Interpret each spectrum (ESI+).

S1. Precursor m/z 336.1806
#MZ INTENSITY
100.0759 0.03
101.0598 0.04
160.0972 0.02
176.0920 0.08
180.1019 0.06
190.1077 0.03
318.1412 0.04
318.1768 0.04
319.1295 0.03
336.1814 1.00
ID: Ion formula probably C18H26NO5+. This scan alone may not settle the call. (p = 0.87). Eluted at 1.5 min.

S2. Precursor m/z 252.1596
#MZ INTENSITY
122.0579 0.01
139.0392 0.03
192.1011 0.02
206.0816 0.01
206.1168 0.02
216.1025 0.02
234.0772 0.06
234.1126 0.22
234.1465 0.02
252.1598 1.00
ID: Precursor loses C2H6O to 206.1168. Ion formula probably C14H22NO3+. This scan alone may not settle the call. Eluted at 1.6 min.

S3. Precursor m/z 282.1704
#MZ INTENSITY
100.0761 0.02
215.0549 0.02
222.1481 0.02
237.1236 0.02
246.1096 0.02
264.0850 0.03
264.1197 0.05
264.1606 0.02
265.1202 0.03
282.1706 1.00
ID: Precursor loses H2O to 264.1606, C2H4O2 to 222.1481. C15H24NO4+; most likely C15H23NO4 as [M+H]+. No structure assigned. Eluted at 1.6 min.

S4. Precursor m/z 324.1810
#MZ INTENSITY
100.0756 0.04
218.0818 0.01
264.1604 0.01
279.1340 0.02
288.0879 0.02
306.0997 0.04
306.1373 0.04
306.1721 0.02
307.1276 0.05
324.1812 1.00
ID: Precursor loses C2H4O2 to 264.1604. Ion formula probably C17H26NO5+. Eluted at 1.6 min.

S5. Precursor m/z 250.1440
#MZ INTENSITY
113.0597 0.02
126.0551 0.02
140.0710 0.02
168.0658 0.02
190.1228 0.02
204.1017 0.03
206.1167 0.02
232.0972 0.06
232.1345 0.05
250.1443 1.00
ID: Precursor loses H2O to 232.1345, C2H6O to 204.1017, C2H4O2 to 190.1228. Composition C14H20NO3+; not identified further. (p = 0.99). Eluted at 1.6 min.

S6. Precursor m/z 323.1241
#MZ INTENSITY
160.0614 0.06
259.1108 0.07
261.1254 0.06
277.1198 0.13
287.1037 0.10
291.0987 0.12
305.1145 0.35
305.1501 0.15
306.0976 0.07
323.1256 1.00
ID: Precursor loses H2O to 305.1145, CH4O to 291.0987, 2 H2O to 287.1037, CH2O2 to 277.1198. Composition C15H19N2O6+; not identified further. This scan alone may not settle the call. (p = 0.94). Eluted at 1.6 min.

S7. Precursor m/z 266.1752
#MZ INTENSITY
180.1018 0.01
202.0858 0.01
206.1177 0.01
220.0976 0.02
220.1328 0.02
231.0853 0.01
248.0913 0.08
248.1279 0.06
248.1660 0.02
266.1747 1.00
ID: Precursor loses C2H6O to 220.1328. Composition C15H24NO3+; not identified further. This scan alone may not settle the call. Eluted at 1.6 min.

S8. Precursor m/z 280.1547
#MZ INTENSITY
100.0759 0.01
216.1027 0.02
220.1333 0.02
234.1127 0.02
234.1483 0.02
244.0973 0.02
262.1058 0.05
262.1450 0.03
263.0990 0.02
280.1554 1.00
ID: Precursor loses H2O to 262.1450, CH2O2 to 234.1483, C2H6O to 234.1127, C2H4O2 to 220.1333. Ion formula probably C15H22NO4+. (p = 0.85). Eluted at 1.6 min.

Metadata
Source given for the study: environmental samples
MS platform: Q Exactive
Study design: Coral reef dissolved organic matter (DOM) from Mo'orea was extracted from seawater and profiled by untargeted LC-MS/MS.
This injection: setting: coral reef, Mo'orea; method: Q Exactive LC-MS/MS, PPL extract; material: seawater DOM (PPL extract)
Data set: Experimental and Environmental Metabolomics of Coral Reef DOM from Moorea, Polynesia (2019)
